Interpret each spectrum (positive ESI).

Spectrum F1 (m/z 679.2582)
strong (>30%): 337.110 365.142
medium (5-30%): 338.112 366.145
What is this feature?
Tentative formulas, best first: C33H43O15+ (score 0.28, explains 91%). Elutes at 559 s.

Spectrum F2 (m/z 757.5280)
strong (>30%): 757.526 [C42H75N2NaO6P+ precursor]
weak (<5%): 117.093 [C6H13O2+] 157.107 175.135 186.130 [C13H16N+] 233.178 337.111 389.254 445.238 447.301 448.299 505.342 563.383 621.427 679.471 755.465 755.571
Best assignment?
Best ion formula, uncertain: C42H75N2NaO6P+. Another ion of the same compound would help confirm this. Confidence 0.85. Elutes at 561 s.

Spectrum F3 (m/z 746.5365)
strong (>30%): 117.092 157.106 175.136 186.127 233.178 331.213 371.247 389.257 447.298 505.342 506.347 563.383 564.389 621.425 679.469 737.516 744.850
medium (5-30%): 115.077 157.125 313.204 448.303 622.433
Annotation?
No confident match or formula. Elutes at 562 s.

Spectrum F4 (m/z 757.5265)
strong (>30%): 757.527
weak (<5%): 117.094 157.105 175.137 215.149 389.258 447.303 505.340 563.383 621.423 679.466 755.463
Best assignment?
Best ion formula, uncertain: C42H75N2NaO6P+. Another ion of the same compound would help confirm this. Elutes at 562 s.

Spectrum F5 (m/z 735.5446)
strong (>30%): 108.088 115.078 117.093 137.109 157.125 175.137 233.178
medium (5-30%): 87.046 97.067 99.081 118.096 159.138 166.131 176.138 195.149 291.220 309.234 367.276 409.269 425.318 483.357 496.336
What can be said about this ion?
Best ion formula, uncertain: C42H76N2O6P+. This scan alone may not settle the call. Elutes at 562 s.

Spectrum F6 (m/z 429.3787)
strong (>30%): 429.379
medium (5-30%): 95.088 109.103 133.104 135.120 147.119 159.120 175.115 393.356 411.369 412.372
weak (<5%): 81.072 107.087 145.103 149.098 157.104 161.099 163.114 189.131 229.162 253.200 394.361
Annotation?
Mass differences fit H2O to 411.369, 2 H2O to 393.356. Low-mass fragments fit 109.103 C8H13+, 107.087 C8H11+, 81.072 C6H9+. Elutes at 563 s.

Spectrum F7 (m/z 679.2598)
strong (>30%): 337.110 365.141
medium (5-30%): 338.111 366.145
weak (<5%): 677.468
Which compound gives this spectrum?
Tentative formulas, best first: C33H43O15+ (score 0.37, explains 82%); C31H44NaO15+ (score 0.10, explains 82%). Elutes at 566 s.

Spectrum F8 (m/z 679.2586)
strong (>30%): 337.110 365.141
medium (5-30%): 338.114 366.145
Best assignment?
Tentative formulas, best first: C33H43O15+ (score 0.31, explains 91%). Elutes at 567 s.

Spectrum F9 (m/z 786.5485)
strong (>30%): 786.547 [C44H78NNaO7P+ precursor]
weak (<5%): 115.076 [C6H11O2+] 117.093 [C6H13O2+] 157.105 157.124 [C9H17O2+] 175.135 [C9H19O3+] 186.126 215.144 [C15H19O+] 233.176 [C12H25O4+] 313.202 331.216 389.256 445.238 447.300 505.342 563.388 564.383 621.432 679.461 680.472 737.523 738.522
What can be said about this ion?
Tentatively the lipid PC O-36:6 (C44H78NO7P, [M+Na]+). Another ion of the same compound would help confirm this. Confidence 0.51. Elutes at 572 s.

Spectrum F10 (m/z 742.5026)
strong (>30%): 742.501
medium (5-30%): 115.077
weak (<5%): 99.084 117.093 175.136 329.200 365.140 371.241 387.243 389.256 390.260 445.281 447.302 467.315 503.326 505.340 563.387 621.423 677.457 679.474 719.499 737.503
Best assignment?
Tentative formulas, best first: C40H73NO9P+ (score 0.38, explains 87%). Elutes at 572 s.

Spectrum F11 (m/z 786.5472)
strong (>30%): 786.547 [C44H78NNaO7P+ precursor]
weak (<5%): 99.082 [C6H11O+] 117.092 [C6H13O2+] 157.106 175.136 186.126 215.150 233.179 331.213 389.257 447.301 448.302 503.332 505.337 506.342 563.385 621.429 679.474 737.514
What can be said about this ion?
Tentatively the lipid PC O-36:6 (C44H78NO7P, [M+Na]+). Another ion of the same compound would help confirm this. Confidence 0.65. Elutes at 573 s.

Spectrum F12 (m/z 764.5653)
strong (>30%): 108.088 115.077 [C6H11O2+] 117.093 137.109 157.125 175.136 233.178
medium (5-30%): 87.046 [C4H7O2+] 99.082 [C6H11O+] 101.098 159.141 166.130 173.120 195.151 204.153 234.181 291.220 309.231 367.275 425.315 426.321 483.359 [C28H52O4P+]
Which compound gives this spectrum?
Best ion formula, uncertain: C44H79NO7P+. This scan alone may not settle the call. Confidence 0.63. Elutes at 574 s.

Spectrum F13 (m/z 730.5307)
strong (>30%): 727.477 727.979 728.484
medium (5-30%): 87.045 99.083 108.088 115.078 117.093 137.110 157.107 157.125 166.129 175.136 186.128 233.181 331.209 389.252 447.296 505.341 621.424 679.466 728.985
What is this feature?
Low-mass fragments fit 117.093 C6H13O2+, 87.045 C4H7O2+. Elutes at 578 s.

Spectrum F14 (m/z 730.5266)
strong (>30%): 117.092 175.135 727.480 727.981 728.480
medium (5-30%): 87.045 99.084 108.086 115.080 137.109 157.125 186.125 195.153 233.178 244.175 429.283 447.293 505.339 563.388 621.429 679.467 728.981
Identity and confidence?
Low-mass fragments fit 137.109 C8H13N2+, 87.045 C4H7O2+. Elutes at 580 s.

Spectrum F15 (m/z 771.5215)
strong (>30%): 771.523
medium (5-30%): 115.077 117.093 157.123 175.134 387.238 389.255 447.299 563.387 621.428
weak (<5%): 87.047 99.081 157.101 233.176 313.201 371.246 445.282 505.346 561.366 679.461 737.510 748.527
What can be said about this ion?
Low-mass fragments fit 115.077 C6H11O2+. Elutes at 583 s.

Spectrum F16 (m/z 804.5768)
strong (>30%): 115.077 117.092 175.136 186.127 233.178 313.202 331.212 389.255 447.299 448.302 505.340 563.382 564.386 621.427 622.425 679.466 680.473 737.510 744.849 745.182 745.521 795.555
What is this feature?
Unknown. Elutes at 585 s.

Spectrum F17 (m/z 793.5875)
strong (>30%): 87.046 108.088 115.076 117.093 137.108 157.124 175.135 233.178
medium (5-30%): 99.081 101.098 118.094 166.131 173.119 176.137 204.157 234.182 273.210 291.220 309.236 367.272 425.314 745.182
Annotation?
Low-mass fragments fit 137.108 C8H13N2+, 101.098 C6H13O+, 87.046 C4H7O2+. Elutes at 585 s.

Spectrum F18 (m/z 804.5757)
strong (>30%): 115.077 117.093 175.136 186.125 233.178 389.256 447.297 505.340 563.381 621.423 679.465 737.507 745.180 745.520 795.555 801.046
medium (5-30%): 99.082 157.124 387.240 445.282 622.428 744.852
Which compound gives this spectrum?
Low-mass fragments fit 157.124 C9H17O2+. Elutes at 589 s.

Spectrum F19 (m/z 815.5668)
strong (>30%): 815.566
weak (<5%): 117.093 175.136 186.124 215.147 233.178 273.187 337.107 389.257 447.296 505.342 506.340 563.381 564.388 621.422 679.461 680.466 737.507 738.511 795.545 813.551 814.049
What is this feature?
Best ion formula, uncertain: C46H81NaO8P+. Another ion of the same compound would help confirm this. Elutes at 590 s.

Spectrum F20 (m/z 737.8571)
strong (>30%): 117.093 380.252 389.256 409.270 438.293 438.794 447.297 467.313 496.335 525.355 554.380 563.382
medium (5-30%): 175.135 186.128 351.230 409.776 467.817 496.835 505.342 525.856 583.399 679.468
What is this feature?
Low-mass fragments fit 117.093 C6H13O2+. Elutes at 590 s.

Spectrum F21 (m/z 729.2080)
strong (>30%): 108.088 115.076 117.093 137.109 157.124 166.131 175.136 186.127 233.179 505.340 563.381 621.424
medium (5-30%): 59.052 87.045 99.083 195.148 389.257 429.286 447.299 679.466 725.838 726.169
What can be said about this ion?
Low-mass fragments fit 137.109 C8H13N2+, 87.045 C4H7O2+. Elutes at 593 s.

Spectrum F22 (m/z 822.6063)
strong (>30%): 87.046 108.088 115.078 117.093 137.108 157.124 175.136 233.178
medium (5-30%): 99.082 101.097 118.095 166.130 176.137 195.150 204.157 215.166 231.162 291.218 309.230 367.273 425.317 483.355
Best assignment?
Low-mass fragments fit 157.124 C9H17O2+, 87.046 C4H7O2+. Elutes at 600 s.

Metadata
Organism: Homo sapiens
Mass spectrometer: maXis
Preparation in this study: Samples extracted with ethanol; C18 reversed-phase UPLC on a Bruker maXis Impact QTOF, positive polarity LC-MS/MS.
Clinical group: healthy late preterm infant
Material: skin swab
Method: C18 RP-UPLC maXis Impact positive mode
Tags: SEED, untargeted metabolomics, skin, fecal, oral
